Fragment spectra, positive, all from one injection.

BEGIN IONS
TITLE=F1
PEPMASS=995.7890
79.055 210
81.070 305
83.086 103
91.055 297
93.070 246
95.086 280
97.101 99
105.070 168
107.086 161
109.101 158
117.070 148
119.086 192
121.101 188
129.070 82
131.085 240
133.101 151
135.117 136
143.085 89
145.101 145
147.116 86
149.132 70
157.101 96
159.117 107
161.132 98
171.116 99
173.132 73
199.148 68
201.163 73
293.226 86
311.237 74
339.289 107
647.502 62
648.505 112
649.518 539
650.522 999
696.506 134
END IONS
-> Ion formula C65H104NO6+; adduct and structure open. Likely class: Glycerolipids. What was isolated is the M+1 isotope of that ion. (p = 0.98). It comes off at 15.8 min. Collision energy 25.

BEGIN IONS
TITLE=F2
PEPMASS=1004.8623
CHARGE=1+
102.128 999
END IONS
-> Tentative composition C65H114NO6+. This scan alone may not settle the call. (p = 0.79). It comes off at 15.8 min. Collision energy 25.

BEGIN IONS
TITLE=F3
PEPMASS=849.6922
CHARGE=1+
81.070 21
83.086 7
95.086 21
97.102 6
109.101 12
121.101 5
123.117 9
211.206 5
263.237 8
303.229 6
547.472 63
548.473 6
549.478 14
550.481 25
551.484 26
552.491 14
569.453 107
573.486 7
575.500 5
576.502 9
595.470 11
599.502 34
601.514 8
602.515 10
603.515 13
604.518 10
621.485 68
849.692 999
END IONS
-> Tentative composition C53H94NaO6+. It comes off at 15.8 min. Collision energy 25.
Assigned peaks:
  849.692 C53H94NaO6+ precursor
  621.485 C39H66NaO4+
  603.515 C40H68NaO2+
  595.470 C37H64NaO4+
  575.500 C35H68NaO4+
  573.486 C35H66NaO4+
  569.453 C35H62NaO4+
  551.484 C38H63O2+
  303.229 C18H32NaO2+
  263.237 C18H31O+
  211.206 C14H27O+
  123.117 C9H15+
  121.101 C9H13+
  109.101 C8H13+
  97.102 C7H13+
  95.086 C7H11+
  83.086 C6H11+
  81.070 C6H9+

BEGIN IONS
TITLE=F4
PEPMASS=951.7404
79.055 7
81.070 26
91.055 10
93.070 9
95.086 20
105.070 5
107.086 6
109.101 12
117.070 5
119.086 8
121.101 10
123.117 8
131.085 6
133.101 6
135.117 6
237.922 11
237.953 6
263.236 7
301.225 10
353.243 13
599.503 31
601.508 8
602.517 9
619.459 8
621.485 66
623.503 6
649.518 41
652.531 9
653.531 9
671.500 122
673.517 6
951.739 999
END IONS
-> Tentative composition C61H100NaO6+. It comes off at 15.7 min. Collision energy 25.
Assigned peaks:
  951.739 C61H100NaO6+ precursor
  673.517 C43H70NaO4+
  671.500 C43H68NaO4+
  621.485 C39H66NaO4+
  135.117 C10H15+
  133.101 C10H13+
  131.085 C10H11+
  123.117 C9H15+
  121.101 C9H13+
  119.086 C9H11+
  117.070 C9H9+
  109.101 C8H13+
  107.086 C8H11+
  105.070 C8H9+
  95.086 C7H11+
  93.070 C7H9+
  91.055 C7H7+
  81.070 C6H9+
  79.055 C6H7+

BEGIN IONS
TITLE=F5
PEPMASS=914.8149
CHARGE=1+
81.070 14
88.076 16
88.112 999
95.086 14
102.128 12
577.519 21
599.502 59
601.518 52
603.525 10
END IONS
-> Tentative composition C58H108NO6+. (p = 0.81). It comes off at 15.8 min. Collision energy 25.
Assigned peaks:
  601.518 C39H69O4+
  599.502 C39H67O4+

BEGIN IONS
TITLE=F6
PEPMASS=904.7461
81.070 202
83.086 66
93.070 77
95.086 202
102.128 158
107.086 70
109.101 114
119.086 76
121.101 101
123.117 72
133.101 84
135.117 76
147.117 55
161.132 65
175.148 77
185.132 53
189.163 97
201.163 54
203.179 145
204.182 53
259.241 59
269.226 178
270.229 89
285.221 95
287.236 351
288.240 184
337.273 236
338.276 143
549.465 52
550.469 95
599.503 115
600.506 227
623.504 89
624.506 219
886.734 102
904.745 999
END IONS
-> Tentative composition C59H99O6+. What was isolated is the M+1 isotope of that ion. (p = 0.90). It comes off at 15.8 min. Collision energy 25.

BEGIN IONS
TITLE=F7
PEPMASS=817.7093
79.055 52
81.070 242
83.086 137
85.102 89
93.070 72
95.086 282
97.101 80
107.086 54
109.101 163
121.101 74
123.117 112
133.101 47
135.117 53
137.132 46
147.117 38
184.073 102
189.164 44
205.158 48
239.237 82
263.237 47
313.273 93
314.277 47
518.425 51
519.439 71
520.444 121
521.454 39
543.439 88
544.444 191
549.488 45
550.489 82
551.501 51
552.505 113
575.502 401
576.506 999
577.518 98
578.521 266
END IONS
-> Ion formula C51H94NO6+; adduct and structure open. What was isolated is the M+1 isotope of that ion. It comes off at 15.8 min. Collision energy 25.

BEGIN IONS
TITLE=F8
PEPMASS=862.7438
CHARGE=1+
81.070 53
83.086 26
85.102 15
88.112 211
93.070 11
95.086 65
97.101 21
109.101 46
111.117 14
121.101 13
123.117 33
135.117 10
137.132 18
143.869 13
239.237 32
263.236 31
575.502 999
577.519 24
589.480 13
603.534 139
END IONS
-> Tentative composition C53H100NO7+. Likely class: Glycerolipids. This scan alone may not settle the call. (p = 0.88). It comes off at 15.7 min. Collision energy 25.
Assigned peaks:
  603.534 C39H71O4+
  575.502 C37H67O4+
  109.101 C8H13+
  95.086 C7H11+
  81.070 C6H9+

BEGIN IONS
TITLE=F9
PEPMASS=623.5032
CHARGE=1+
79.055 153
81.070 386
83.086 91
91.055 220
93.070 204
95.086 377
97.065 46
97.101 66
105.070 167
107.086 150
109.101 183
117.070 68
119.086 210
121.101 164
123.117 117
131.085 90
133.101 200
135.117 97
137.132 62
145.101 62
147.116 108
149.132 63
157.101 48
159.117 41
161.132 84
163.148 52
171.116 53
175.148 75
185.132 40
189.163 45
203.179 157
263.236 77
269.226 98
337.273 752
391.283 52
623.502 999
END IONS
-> Ion formula C41H67O4+; adduct and structure open. Likely class: Glycerolipids. (p = 0.93). It comes off at 15.7 min. Collision energy 25.
Assigned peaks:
  623.502 C41H67O4+ precursor
  391.283 C24H39O4+
  203.179 C15H23+
  189.163 C14H21+
  185.132 C14H17+
  175.148 C13H19+
  171.116 C13H15+
  163.148 C12H19+
  161.132 C12H17+
  159.117 C12H15+
  157.101 C12H13+
  149.132 C11H17+
  147.116 C11H15+
  145.101 C11H13+
  137.132 C10H17+
  135.117 C10H15+
  133.101 C10H13+
  131.085 C10H11+
  123.117 C9H15+
  121.101 C9H13+
  119.086 C9H11+
  117.070 C9H9+
  109.101 C8H13+
  107.086 C8H11+
  105.070 C8H9+
  97.101 C7H13+
  97.065 C6H9O+
  95.086 C7H11+
  93.070 C7H9+
  91.055 C7H7+
  83.086 C6H11+
  81.070 C6H9+
  79.055 C6H7+

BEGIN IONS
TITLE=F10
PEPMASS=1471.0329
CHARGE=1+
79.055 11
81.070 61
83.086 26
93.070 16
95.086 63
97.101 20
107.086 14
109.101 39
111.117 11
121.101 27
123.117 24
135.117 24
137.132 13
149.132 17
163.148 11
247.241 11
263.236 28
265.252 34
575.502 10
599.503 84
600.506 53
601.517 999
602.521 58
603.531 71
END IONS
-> Ion formula C81H148NO17P2+; adduct and structure open. What was isolated is the M+2 isotope of that ion. It comes off at 15.8 min. Collision energy 25.

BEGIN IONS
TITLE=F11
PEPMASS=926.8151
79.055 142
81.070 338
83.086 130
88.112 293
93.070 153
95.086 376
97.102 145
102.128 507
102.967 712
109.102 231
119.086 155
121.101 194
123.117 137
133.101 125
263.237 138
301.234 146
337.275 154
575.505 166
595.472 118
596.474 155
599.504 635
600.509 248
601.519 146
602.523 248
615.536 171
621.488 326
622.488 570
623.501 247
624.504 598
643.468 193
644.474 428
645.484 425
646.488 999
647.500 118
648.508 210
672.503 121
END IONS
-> Tentative composition C59H108NO6+. This scan alone may not settle the call. It comes off at 15.8 min. Collision energy 25.

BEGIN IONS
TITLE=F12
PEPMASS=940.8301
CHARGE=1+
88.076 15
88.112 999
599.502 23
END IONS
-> Tentative composition C60H110NO6+. (p = 0.82). It comes off at 15.8 min. Collision energy 25.

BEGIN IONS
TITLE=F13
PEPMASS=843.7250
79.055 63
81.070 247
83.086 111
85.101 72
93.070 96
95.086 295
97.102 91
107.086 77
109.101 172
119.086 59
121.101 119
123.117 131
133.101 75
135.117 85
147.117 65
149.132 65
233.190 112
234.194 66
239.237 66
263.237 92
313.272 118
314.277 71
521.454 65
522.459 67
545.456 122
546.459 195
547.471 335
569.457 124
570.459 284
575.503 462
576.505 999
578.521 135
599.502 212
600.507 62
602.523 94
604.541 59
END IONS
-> Ion formula C53H96NO6+; adduct and structure open. Likely class: Glycerolipids. What was isolated is the M+1 isotope of that ion. (p = 0.97). It comes off at 15.8 min. Collision energy 25.

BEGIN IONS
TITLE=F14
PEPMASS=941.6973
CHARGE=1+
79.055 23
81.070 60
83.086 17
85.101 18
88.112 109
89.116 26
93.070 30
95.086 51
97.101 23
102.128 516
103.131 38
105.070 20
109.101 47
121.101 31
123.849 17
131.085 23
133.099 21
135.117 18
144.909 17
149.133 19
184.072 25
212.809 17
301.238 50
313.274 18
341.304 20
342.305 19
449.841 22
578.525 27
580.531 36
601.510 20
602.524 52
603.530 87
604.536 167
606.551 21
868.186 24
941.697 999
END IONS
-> Ion formula C59H98KO6+; adduct and structure open. Another ion of the same compound would help confirm this. It comes off at 15.7 min. Collision energy 25.

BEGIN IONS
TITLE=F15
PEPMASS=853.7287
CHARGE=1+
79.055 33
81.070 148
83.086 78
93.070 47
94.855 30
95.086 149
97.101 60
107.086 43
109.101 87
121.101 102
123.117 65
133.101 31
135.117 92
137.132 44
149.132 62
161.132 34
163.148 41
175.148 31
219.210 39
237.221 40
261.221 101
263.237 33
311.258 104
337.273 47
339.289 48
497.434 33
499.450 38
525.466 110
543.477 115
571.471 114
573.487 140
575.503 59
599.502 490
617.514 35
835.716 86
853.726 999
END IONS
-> C55H97O6+; most likely C55H96O6 as [M+H]+. No structure assigned. (p = 0.85). It comes off at 15.8 min. Collision energy 25.
Assigned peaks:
  853.726 C55H97O6+ precursor
  835.716 C55H95O5+
  617.514 C39H69O5+
  599.502 C39H67O4+
  575.503 C37H67O4+
  573.487 C37H65O4+
  571.471 C37H63O4+
  543.477 C36H63O3+
  525.466 C36H61O2+
  499.450 C34H59O2+
  339.289 C21H39O3+
  337.273 C21H37O3+
  311.258 C19H35O3+
  263.237 C18H31O+
  261.221 C18H29O+
  237.221 C16H29O+
  219.210 C16H27+
  175.148 C13H19+
  163.148 C12H19+
  161.132 C12H17+
  149.132 C11H17+
  137.132 C10H17+
  135.117 C10H15+
  133.101 C10H13+
  123.117 C9H15+
  121.101 C9H13+
  109.101 C8H13+
  107.086 C8H11+
  97.101 C7H13+
  95.086 C7H11+
  93.070 C7H9+
  83.086 C6H11+
  81.070 C6H9+
  79.055 C6H7+

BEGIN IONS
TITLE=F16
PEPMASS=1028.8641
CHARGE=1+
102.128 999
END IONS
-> Tentative composition C67H114NO6+. This scan alone may not settle the call. (p = 0.77). It comes off at 15.8 min. Collision energy 25.

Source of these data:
Organism: Mus musculus
Acquired on: Thermo Q Exactive Plus Orbitrap
This injection: genotype: wild type; material: liver; treatment: 24 h fasting then N-acetylcysteine; time: 3 h NAC; method: positive mode, reversed phase C18; chromatography: Reversed phase; ACQUITY UPLC CSH C18 (100 x 2.1mm,1.7um)
Title: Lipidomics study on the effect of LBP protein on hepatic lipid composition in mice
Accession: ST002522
